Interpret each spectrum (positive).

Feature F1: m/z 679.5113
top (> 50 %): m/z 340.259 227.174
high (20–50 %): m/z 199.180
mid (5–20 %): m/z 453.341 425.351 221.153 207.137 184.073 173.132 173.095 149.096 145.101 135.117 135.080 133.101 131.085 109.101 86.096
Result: Composition C36H67N6O6+; not identified further. A better scan would help confirm this. Estimated probability 0.91. Retention 10.5 min.
Assigned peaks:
  m/z 453.341 C24H45N4O4+
  m/z 425.351 C28H45N2O+
  m/z 340.259 C18H34N3O3+
  m/z 227.174 C12H23N2O2+
  m/z 221.153 C14H21O2+
  m/z 207.137 C13H19O2+
  m/z 199.180 C11H23N2O+
  m/z 184.073 C10H8N4+•
  m/z 173.132 C13H17+
  m/z 173.095 C12H13O+
  m/z 149.096 C10H13O+
  m/z 145.101 C11H13+
  m/z 135.117 C10H15+
  m/z 135.080 C9H11O+
  m/z 133.101 C10H13+
  m/z 131.085 C10H11+
  m/z 109.101 C8H13+
  m/z 86.096 C5H12N+

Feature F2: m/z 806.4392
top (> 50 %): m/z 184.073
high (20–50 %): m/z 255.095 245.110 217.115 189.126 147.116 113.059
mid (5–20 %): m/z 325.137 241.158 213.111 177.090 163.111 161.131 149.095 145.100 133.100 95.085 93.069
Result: Fragments with one fitting formula: 161.131 C12H17+, 149.095 C10H13O+, 147.116 C11H15+, 133.100 C10H13+, 113.059 C6H9O2+, 95.085 C7H11+, 93.069 C7H9+. No confident formula. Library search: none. Retention 10.6 min.

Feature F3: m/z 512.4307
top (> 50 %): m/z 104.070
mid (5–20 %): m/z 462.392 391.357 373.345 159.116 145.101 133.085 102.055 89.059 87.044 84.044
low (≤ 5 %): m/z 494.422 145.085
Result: Ion C30H58NO5+, likely [M+H]+ of C30H57NO5; structure open. Estimated probability 0.76. Retention 10.7 min.
Assigned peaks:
  m/z 462.392 C29H52NO3+ (CH6O2 lost)
  m/z 391.357 C26H47O2+ (C4H11NO3 lost)
  m/z 159.116 C12H15+
  m/z 145.101 C11H13+
  m/z 145.085 C7H13O3+
  m/z 104.070 C4H10NO2+
  m/z 102.055 C4H8NO2+
  m/z 87.044 C4H7O2+
  m/z 84.044 C4H6NO+

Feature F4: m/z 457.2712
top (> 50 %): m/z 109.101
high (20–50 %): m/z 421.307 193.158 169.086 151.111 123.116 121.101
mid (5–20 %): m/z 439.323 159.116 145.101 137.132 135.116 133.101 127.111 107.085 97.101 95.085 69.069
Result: Tentative formulas, best first: C24H42O6P+ (91% of fragment height). Top candidate: [M+H]+ of C24H41O6P. Under C24H42O6P+: assigned ions: 193.158 C13H21O+, 169.086 C9H13O3+, 159.116 C12H15+, 151.111 C10H15O+, 145.101 C11H13+, 137.132 C10H17+, 135.116 C10H15+, 133.101 C10H13+, 127.111 C8H15O+, 123.116 C9H15+, 121.101 C9H13+, 109.101 C8H13+, 107.085 C8H11+, 97.101 C7H13+, 95.085 C7H11+, 69.069 C5H9+. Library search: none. Retention 10.7 min.

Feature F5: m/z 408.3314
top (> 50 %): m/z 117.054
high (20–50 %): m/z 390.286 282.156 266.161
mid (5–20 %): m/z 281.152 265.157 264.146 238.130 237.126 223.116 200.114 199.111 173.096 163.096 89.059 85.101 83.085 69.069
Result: Fragments with one fitting formula: 163.096 C7H15O4+, 117.054 C5H9O3+, 89.059 C4H9O2+, 85.101 C6H13+, 83.085 C6H11+, 69.069 C5H9+. No confident formula. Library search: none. Retention 10.7 min.

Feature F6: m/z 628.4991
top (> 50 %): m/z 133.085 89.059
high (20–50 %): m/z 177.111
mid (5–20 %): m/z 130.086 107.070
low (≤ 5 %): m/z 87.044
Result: Ion C32H70NO10+, likely [M+NH4]+ of C32H66O10; structure open. Estimated probability 0.81. Retention 10.7 min.
Structure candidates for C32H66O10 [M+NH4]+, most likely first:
  CCCCCCCCCCCCCCOCCOCCOCCOCCOCCOCCOCCOCCOCCO, p=46%
  none of these, p=54%
Assigned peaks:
  m/z 177.111 C8H17O4+
  m/z 133.085 C6H13O3+
  m/z 107.070 C4H11O3+
  m/z 89.059 C4H9O2+
  m/z 87.044 C4H7O2+

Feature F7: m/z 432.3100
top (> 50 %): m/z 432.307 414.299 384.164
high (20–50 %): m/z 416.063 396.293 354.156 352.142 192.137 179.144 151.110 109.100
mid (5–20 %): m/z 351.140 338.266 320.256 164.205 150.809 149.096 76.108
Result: Composition C26H42NO4+; not identified further. Retention 10.7 min.

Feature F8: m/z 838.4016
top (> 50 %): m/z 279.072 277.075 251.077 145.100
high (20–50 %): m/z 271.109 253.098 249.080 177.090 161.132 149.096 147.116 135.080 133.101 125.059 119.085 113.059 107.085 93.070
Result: Fragments with one fitting formula: 161.132 C12H17+, 149.096 C10H13O+, 147.116 C11H15+, 145.100 C11H13+, 135.080 C9H11O+, 133.101 C10H13+, 125.059 C7H9O2+, 119.085 C9H11+, 113.059 C6H9O2+, 107.085 C8H11+, 93.070 C7H9+. No confident formula. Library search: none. Retention 10.7 min.

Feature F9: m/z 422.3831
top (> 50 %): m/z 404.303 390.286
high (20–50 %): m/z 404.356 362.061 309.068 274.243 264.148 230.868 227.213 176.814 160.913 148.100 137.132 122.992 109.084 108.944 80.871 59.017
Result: Composition C23H52NO5+; not identified further. This ion alone may not settle the call. Retention 11.1 min.

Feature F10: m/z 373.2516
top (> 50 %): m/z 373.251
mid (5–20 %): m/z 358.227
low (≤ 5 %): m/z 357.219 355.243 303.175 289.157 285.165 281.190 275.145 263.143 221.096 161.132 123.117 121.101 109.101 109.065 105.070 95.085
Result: Best ion formula, uncertain: C27H33O+. A better scan would help confirm this. Estimated probability 0.76. Retention 11.3 min.
Assigned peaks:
  m/z 373.251 C27H33O+ precursor
  m/z 358.227 C26H30O+•
  m/z 357.219 C26H29O+ (CH4 lost)
  m/z 289.157 C21H21O+ (C6H12 lost)
  m/z 221.096 C16H13O+ (C11H20 lost)
  m/z 161.132 C12H17+
  m/z 123.117 C9H15+
  m/z 121.101 C9H13+
  m/z 109.101 C8H13+
  m/z 109.065 C7H9O+
  m/z 105.070 C8H9+
  m/z 95.085 C7H11+

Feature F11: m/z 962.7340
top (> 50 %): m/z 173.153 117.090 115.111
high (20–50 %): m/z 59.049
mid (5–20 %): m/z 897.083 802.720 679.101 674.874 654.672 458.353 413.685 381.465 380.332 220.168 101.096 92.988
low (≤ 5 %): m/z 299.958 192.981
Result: Fragments with one fitting formula: 173.153 C10H21O2+, 117.090 C6H13O2+, 115.111 C7H15O+, 101.096 C6H13O+, 59.049 C3H7O+. No confident formula. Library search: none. Retention 11.4 min.

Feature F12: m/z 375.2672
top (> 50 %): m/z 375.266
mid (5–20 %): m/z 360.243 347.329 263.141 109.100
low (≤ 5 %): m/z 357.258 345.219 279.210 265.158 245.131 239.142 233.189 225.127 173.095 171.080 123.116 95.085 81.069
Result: Best ion formula, uncertain: C27H35O+. A better scan would help confirm this. Estimated probability 0.76. Retention 11.4 min.
Assigned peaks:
  m/z 375.266 C27H35O+ precursor
  m/z 360.243 C26H32O+•
  m/z 345.219 C25H29O+ (C2H6 lost)
  m/z 279.210 C21H27+ (C6H8O lost)
  m/z 265.158 C19H21O+ (C8H14 lost)
  m/z 263.141 C19H19O+ (C8H16 lost)
  m/z 245.131 C19H17+ (C8H18O lost)
  m/z 239.142 C17H19O+ (C10H16 lost)
  m/z 233.189 C16H25O+ (C11H10 lost)
  m/z 225.127 C16H17O+ (C11H18 lost)
  m/z 173.095 C12H13O+
  m/z 171.080 C12H11O+
  m/z 123.116 C9H15+
  m/z 109.100 C8H13+
  m/z 95.085 C7H11+
  m/z 81.069 C6H9+

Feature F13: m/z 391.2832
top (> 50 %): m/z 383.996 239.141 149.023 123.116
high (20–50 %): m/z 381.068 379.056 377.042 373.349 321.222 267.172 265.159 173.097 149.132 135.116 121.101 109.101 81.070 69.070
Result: Best ion formula, uncertain: C24H39O4+. Retention 11.4 min.

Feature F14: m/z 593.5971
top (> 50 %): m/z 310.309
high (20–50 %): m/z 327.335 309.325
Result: [M+H]+ of C38H76N2O2; probably CCCCCCCCCCCCCCCCCC(=O)NCCNC(=O)CCCCCCCCCCCCCCCCC or a near isomer. Estimated probability 0.74. Retention 11.8 min.
Structure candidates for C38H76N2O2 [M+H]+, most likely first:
  CCCCCCCCCCCCCCCCCC(=O)NCCNC(=O)CCCCCCCCCCCCCCCCC, p=74%
  none of these, p=26%
Assigned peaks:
  m/z 327.335 C20H43N2O+
  m/z 310.309 C20H40NO+
  m/z 309.325 C20H41N2+

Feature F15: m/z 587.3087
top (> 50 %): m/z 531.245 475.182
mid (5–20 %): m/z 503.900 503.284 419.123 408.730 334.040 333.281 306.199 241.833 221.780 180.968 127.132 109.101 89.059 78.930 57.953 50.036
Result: Losses from the precursor: C4H8 to 531.245. Fragments with one fitting formula: 89.059 C4H9O2+. No confident formula. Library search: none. Retention 11.9 min.

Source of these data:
Source given for the study: environmental samples
Acquired on: LTQ Orbitrap Elite
This injection: method: positive mode DDA LC-MS/MS, LTQ Orbitrap Elite; material: seawater dissolved organic matter; extract: PPL solid-phase extraction; setting: coastal pier, diel sampling
Data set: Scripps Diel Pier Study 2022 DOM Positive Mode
